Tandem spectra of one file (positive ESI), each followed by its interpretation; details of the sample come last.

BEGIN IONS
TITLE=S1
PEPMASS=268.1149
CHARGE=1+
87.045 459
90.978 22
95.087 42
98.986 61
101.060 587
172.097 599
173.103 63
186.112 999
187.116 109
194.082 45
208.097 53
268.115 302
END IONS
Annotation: C11H19NNaO5+; most likely C11H19NO5 as [M+Na]+. No structure assigned. This ion alone may not settle the call. (p = 0.74). Eluted at 7.2 min.
Peaks: m/z 268.115 C11H19NNaO5+ (precursor); m/z 208.097 C11H14NO3+ (H5NaO2 lost); m/z 194.082 C10H12NO3+ (CH7NaO2 lost); m/z 186.112 C9H16NO3+ (C2H3NaO2 lost); m/z 172.097 C8H14NO3+ (C3H5NaO2 lost); m/z 101.060 C5H9O2+; m/z 87.045 C4H7O2+

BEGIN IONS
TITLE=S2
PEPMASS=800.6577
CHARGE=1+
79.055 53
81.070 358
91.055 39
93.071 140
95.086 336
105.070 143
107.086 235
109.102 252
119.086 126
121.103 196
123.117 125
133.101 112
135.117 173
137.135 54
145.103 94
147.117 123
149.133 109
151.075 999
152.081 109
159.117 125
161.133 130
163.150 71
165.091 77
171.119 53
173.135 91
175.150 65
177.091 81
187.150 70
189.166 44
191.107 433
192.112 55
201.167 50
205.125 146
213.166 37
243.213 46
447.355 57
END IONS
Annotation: Low-mass fragments fit 161.133 C12H17+, 159.117 C12H15+, 149.133 C11H17+, 147.117 C11H15+, 135.117 C10H15+, 133.101 C10H13+, 123.117 C9H15+, 119.086 C9H11+, 109.102 C8H13+, 107.086 C8H11+, 105.070 C8H9+, 95.086 C7H11+, 81.070 C6H9+. No formula scored well. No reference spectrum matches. Eluted at 7.2 min.

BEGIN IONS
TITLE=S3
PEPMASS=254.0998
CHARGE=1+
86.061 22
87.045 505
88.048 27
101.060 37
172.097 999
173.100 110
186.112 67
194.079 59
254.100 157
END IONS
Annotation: Tentatively 2-[acetyl(2-acetyloxyethyl)amino]ethyl acetate, CC(=O)OCCN(CCOC(C)=O)C(C)=O (C10H17NO5, [M+Na]+). Class: Carboxylic acids and derivatives. (p = 0.65). Eluted at 7.3 min.
Peaks: m/z 254.100 C10H17NNaO5+ (precursor); m/z 194.079 C8H13NNaO3+ (C2H4O2 lost); m/z 186.112 C9H16NO3+ (CHNaO2 lost); m/z 172.097 C8H14NO3+ (C2H3NaO2 lost); m/z 87.045 C4H7O2+
Ranked candidates for C10H17NO5 [M+Na]+: 2-[acetyl(2-acetyloxyethyl)amino]ethyl acetate, CC(=O)OCCN(CCOC(C)=O)C(C)=O (0.65); not listed (0.35)

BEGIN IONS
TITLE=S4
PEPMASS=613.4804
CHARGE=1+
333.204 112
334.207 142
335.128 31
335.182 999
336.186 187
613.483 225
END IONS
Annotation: Ion formula probably C37H66NaO5+. This ion alone may not settle the call. (p = 0.60). Eluted at 7.3 min.
Peaks: m/z 613.483 C37H66NaO5+ (precursor); m/z 335.182 C17H28NaO5+; m/z 333.204 C18H30NaO4+

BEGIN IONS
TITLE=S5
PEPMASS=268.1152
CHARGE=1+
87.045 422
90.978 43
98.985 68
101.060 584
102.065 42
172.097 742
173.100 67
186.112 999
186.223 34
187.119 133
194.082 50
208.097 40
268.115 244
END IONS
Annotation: C11H19NNaO5+; most likely C11H19NO5 as [M+Na]+. No structure assigned. Class: Carboxylic acids and derivatives. This ion alone may not settle the call. (p = 0.82). Eluted at 7.3 min.
Peaks: m/z 268.115 C11H19NNaO5+ (precursor); m/z 208.097 C11H14NO3+ (H5NaO2 lost); m/z 194.082 C10H12NO3+ (CH7NaO2 lost); m/z 186.112 C9H16NO3+ (C2H3NaO2 lost); m/z 172.097 C8H14NO3+ (C3H5NaO2 lost); m/z 101.060 C5H9O2+; m/z 87.045 C4H7O2+

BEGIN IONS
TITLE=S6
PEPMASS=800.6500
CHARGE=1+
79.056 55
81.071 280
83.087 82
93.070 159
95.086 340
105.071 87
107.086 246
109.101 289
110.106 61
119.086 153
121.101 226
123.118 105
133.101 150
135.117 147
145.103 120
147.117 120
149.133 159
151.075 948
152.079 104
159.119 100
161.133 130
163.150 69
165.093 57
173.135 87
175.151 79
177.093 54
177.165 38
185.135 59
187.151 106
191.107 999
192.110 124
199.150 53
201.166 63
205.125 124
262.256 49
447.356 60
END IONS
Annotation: Low-mass fragments fit 161.133 C12H17+, 149.133 C11H17+, 147.117 C11H15+, 135.117 C10H15+, 133.101 C10H13+, 121.101 C9H13+, 119.086 C9H11+, 109.101 C8H13+, 107.086 C8H11+, 95.086 C7H11+, 93.070 C7H9+. No formula scored well. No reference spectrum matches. Eluted at 7.3 min.

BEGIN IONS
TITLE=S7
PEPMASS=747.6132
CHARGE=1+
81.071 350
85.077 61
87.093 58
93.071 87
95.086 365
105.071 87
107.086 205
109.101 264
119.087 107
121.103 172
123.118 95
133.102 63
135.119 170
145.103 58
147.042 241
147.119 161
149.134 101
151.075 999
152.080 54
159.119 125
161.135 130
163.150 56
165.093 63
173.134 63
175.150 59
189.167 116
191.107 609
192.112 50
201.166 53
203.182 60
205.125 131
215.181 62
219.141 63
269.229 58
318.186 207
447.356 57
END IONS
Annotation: Low-mass fragments fit 133.102 C10H13+, 109.101 C8H13+, 107.086 C8H11+, 95.086 C7H11+, 81.071 C6H9+. No formula scored well. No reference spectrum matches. Eluted at 7.3 min.

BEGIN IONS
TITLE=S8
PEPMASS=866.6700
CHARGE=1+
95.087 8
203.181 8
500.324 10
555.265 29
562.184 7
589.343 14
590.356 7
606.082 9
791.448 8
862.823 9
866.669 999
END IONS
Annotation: Ion formula probably C48H93NNaO10+. A better scan would help confirm this. Eluted at 7.3 min.

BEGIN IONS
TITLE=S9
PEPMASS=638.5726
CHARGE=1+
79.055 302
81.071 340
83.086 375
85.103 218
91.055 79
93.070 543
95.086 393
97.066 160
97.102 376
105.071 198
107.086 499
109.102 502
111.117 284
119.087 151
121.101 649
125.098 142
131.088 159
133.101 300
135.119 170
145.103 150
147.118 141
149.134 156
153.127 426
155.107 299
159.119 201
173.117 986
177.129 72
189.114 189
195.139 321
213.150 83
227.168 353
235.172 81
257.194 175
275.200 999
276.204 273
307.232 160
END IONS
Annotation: Formula candidates: C39H76NO5+, score 0.88. If right, neutral C39H72O5, [M+NH4]+. Under C39H76NO5+: peaks explained: 275.200 C18H27O2+, 195.139 C12H19O2+, 173.117 C9H17O3+, 155.107 C9H15O2+, 153.127 C10H17O+, 133.101 C10H13+, 121.101 C9H13+, 111.117 C8H15+, 109.102 C8H13+, 107.086 C8H11+, 97.102 C7H13+, 95.086 C7H11+, 93.070 C7H9+, 91.055 C7H7+, 83.086 C6H11+, 81.071 C6H9+, 79.055 C6H7+. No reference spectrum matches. Eluted at 7.4 min.

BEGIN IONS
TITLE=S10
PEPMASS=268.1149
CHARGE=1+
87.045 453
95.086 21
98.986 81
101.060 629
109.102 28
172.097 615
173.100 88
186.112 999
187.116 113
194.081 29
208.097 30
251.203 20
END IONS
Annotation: C11H19NNaO5+; most likely C11H19NO5 as [M+Na]+. No structure assigned. Class: Carboxylic acids and derivatives. This ion alone may not settle the call. (p = 0.77). Eluted at 7.4 min.
Peaks: m/z 186.112 C9H16NO3+ (C2H3NaO2 lost); m/z 172.097 C8H14NO3+ (C3H5NaO2 lost); m/z 101.060 C5H9O2+; m/z 87.045 C4H7O2+

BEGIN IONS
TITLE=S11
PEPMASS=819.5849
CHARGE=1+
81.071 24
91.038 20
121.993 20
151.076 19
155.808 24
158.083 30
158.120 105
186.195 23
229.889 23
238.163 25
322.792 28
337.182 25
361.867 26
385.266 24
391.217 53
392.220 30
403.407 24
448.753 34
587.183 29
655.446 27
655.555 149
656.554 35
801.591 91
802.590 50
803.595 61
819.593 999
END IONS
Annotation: Low-mass fragments fit 151.076 C9H11O2+, 81.071 C6H9+. No formula scored well. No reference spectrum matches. Eluted at 7.4 min.

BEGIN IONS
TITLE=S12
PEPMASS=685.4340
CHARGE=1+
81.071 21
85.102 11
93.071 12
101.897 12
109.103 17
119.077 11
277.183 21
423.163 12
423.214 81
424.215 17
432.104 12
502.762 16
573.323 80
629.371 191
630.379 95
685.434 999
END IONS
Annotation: Ion formula C42H63NaO4P+; adduct and structure open. This ion alone may not settle the call. Eluted at 7.5 min.

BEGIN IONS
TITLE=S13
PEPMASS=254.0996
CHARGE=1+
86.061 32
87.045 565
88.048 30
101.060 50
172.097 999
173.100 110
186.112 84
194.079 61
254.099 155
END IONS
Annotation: Tentatively 2-[acetyl(2-acetyloxyethyl)amino]ethyl acetate, CC(=O)OCCN(CCOC(C)=O)C(C)=O (C10H17NO5, [M+Na]+). Class: Carboxylic acids and derivatives. (p = 0.65). Eluted at 7.5 min.
Peaks: m/z 254.099 C10H17NNaO5+ (precursor); m/z 194.079 C8H13NNaO3+ (C2H4O2 lost); m/z 186.112 C9H16NO3+ (CHNaO2 lost); m/z 172.097 C8H14NO3+ (C2H3NaO2 lost); m/z 101.060 C5H9O2+; m/z 87.045 C4H7O2+
Ranked candidates for C10H17NO5 [M+Na]+: 2-[acetyl(2-acetyloxyethyl)amino]ethyl acetate, CC(=O)OCCN(CCOC(C)=O)C(C)=O (0.65); not listed (0.35)

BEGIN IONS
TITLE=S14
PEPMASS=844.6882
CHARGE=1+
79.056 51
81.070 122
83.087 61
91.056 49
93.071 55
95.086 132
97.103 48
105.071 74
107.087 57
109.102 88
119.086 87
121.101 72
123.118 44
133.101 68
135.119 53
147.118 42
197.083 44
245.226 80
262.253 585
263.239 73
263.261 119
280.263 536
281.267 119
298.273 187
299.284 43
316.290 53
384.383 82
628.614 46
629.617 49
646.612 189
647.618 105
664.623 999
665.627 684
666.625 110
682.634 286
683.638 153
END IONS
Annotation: Tentatively the lipid HexCer 42:1;O4 (C48H93NO10, [M+H]+). (p = 0.61). Eluted at 7.5 min.
Peaks: m/z 683.638 C46H83O3+; m/z 682.634 C42H84NO5+; m/z 665.627 C46H81O2+; m/z 664.623 C42H82NO4+; m/z 646.612 C42H80NO3+; m/z 384.383 C24H50NO2+; m/z 298.273 C18H36NO2+; m/z 280.263 C18H34NO+; m/z 263.239 C18H31O+; m/z 262.253 C18H32N+; m/z 245.226 C18H29+; m/z 133.101 C10H13+; m/z 121.101 C9H13+; m/z 119.086 C9H11+; m/z 109.102 C8H13+; m/z 95.086 C7H11+; m/z 81.070 C6H9+

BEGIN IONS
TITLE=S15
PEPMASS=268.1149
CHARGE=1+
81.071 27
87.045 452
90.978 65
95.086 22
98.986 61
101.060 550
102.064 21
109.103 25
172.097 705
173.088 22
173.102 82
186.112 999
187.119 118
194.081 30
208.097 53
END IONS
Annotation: C11H19NNaO5+; most likely C11H19NO5 as [M+Na]+. No structure assigned. Class: Carboxylic acids and derivatives. This ion alone may not settle the call. (p = 0.80). Eluted at 7.5 min.
Peaks: m/z 208.097 C11H14NO3+ (H5NaO2 lost); m/z 186.112 C9H16NO3+ (C2H3NaO2 lost); m/z 172.097 C8H14NO3+ (C3H5NaO2 lost); m/z 101.060 C5H9O2+; m/z 87.045 C4H7O2+

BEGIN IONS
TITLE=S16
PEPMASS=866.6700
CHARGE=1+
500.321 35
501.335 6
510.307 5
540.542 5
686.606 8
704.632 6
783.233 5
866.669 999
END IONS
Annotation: Probably HexCer 42:1;O4, C48H93NO10, as [M+Na]+. (p = 0.88). Eluted at 7.5 min.
Peaks: m/z 866.669 C48H93NNaO10+ (precursor); m/z 686.606 C42H81NNaO4+; m/z 510.307 C25H45NNaO8+

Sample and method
Organism or sample type: Zea mays
MS platform: Q-Exactive
Sample: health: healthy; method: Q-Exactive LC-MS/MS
Study: 3D-Maize I
